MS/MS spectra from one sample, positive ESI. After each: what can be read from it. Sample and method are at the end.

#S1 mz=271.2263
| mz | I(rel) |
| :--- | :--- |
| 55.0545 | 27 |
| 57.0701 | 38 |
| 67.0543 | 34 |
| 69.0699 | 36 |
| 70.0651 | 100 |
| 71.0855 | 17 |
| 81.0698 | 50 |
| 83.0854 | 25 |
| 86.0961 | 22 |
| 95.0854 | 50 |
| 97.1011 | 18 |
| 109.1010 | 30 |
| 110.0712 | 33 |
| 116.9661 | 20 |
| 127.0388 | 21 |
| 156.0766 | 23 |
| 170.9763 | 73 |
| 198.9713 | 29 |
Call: Low-mass fragments fit 109.1010 C8H13+, 97.1011 C7H13+, 95.0854 C7H11+, 83.0854 C6H11+, 81.0698 C6H9+, 71.0855 C5H11+, 70.0651 C4H8N+, 69.0699 C5H9+, 67.0543 C5H7+, 57.0701 C4H9+, 55.0545 C4H7+. Retention time: 1.0 min.

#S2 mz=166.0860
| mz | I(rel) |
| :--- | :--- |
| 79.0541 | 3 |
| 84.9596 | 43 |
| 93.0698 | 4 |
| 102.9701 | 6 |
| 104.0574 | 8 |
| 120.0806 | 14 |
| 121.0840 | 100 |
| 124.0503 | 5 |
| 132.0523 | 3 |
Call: Tentative composition C9H12NO2+. May be an in-source fragment. Much of the strong signal is not assigned to this ion. Retention time: 1.0 min.

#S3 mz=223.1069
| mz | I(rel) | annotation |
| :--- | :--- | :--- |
| 55.0545 | 6 | C4H7+ |
| 61.0398 | 60 |  |
| 67.0541 | 6 | C5H7+ |
| 70.0650 | 5 | C4H8N+ |
| 72.0808 | 12 | C4H10N+ |
| 73.0283 | 9 | C3H5O2+ |
| 81.0334 | 10 | C5H5O+ |
| 81.0697 | 6 | C6H9+ |
| 84.0805 | 7 | C5H10N+ |
| 93.0698 | 7 | C7H9+ |
| 95.0851 | 5 | C7H11+ |
| 120.0806 | 100 | C8H10N+ |
| 133.0070 | 7 |  |
| 149.0231 | 11 | C8H5O3+ (C3H10N2 lost) |
| 166.0859 | 13 | C9H12NO2+ (C2H3NO lost) |
| 177.1021 | 7 | C10H13N2O+ (CH2O2 lost) |
| 196.9323 | 5 |  |
| 223.1103 | 14 |  |
Call: Likely Glycyl-phenylalanine, NCC(=O)NC(Cc1ccccc1)C(=O)O or a close isomer (C11H14N2O3, [M+H]+). Likely class: Carboxylic acids and derivatives. Estimated probability 0.81. Retention time: 1.0 min.
Chance of each structure for C11H14N2O3 [M+H]+: Glycyl-phenylalanine, NCC(=O)NC(Cc1ccccc1)C(=O)O: 81%; none of these: 19%

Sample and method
Species: Mus musculus
Instrument: Q Exactive
Method: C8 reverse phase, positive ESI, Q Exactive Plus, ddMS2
Material: stomach tissue
Data set: Mice GIMap Stomach Positive
